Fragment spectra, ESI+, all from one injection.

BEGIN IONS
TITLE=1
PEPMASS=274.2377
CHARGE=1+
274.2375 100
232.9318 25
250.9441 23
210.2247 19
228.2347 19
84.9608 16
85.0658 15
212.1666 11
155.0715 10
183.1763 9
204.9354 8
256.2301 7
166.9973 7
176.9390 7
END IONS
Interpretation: Ion C15H32NO3+, likely [M+H]+ of C15H31NO3; structure open. tR 220 s.

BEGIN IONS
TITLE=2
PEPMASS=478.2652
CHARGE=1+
433.2065 100 C20H33O10+ (loss of C2H7N)
155.0703 84 C8H11O3+
478.2652 56 precursor
434.2181 25
217.1106 22
389.1897 18
173.0828 15 C8H13O4+
111.0453 8 C6H7O2+
447.0814 5
156.0763 4
83.0502 4 C5H7O+
214.0512 4
209.9093 4
END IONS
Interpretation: Best ion formula, uncertain: C22H40NO10+. This ion alone may not settle the call. tR 221 s.

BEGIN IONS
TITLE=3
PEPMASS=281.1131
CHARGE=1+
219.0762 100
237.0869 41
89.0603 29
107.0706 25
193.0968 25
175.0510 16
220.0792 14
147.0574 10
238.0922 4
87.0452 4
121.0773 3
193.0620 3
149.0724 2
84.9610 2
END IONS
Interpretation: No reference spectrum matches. Tentative formulas, best first: C13H17N2O5+ 0.42. Low-mass fragments fit 107.0706 C4H11O3+, 89.0603 C4H9O2+. Commonly read as 89.0603 (polyethylene glycol unit), though other structures fit. tR 216 s.

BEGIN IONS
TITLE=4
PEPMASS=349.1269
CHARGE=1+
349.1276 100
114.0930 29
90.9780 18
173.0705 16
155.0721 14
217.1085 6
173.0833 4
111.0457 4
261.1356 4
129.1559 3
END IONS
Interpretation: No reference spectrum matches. No confident formula. Low-mass fragments fit 114.0930 C6H12NO+, 111.0457 C6H7O2+. tR 220 s.

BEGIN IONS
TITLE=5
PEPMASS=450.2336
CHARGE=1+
155.0701 100 C8H11O3+
433.2064 76 C20H33O10+ (loss of NH3)
434.2099 26
173.0807 22 C8H13O4+
217.1069 18 C10H17O5+
111.0443 11 C6H7O2+
156.0758 10
389.1802 10 C18H29O9+ (loss of C2H7NO)
83.0497 5 C5H7O+
127.0755 4
129.0548 3
435.2117 3
174.0865 3
199.0997 2
END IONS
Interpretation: [M+NH4]+ of C20H32O10, probably 1,4,7,14,17,20-hexaoxacyclohexacosane-8,13,21,26-tetrone, O=C1CCCCC(=O)OCCOCCOC(=O)CCCCC(=O)OCCOCCO1. tR 215 s.
Structure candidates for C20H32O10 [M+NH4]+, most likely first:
- 1,4,7,14,17,20-hexaoxacyclohexacosane-8,13,21,26-tetrone, O=C1CCCCC(=O)OCCOCCOC(=O)CCCCC(=O)OCCOCCO1 (0.74)
- other (0.26)

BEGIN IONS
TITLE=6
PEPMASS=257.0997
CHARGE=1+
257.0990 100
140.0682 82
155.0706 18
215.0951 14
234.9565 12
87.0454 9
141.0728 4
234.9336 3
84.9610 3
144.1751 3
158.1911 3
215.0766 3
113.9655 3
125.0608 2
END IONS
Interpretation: Ion formula C10H18NaO6+; adduct and structure open. This ion alone may not settle the call. tR 220 s.

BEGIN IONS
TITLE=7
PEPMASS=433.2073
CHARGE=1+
155.0701 100 C8H11O3+
433.2064 33 precursor
173.0807 20 C8H13O4+
217.1068 15 C10H17O5+
111.0443 14 C6H7O2+
156.0735 10
389.1802 8 C18H29O9+ (loss of C2H4O)
83.0497 7 C5H7O+
129.0547 5 C6H9O3+
127.0754 5 C7H11O2+
113.0599 2
261.1331 2
174.0840 2
218.1102 2
END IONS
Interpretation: [M+H]+ of C20H32O10; best candidate, uncertain: 1,4,7,14,17,20-hexaoxacyclohexacosane-8,13,21,26-tetrone, O=C1CCCCC(=O)OCCOCCOC(=O)CCCCC(=O)OCCOCCO1. Class: Carboxylic acids and derivatives. tR 218 s.
Structure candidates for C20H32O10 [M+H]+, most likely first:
- 1,4,7,14,17,20-hexaoxacyclohexacosane-8,13,21,26-tetrone, O=C1CCCCC(=O)OCCOCCOC(=O)CCCCC(=O)OCCOCCO1 (0.67)
- other (0.33)

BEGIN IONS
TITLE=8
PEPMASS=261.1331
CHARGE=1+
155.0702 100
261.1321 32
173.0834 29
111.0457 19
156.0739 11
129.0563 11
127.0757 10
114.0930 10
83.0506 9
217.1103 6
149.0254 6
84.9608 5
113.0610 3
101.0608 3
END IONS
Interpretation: Probably not a sample metabolite as such: magnesium adduct ion, MgC12H19N3O2+. tR 218 s.

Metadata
Acquired on: Q Exactive
Preparation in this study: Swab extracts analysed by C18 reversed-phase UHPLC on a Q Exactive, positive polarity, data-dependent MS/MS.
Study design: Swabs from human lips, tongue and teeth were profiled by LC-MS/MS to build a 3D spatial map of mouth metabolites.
Method: C18 RP-UHPLC, Q Exactive, positive mode
Run type: standard
Dataset: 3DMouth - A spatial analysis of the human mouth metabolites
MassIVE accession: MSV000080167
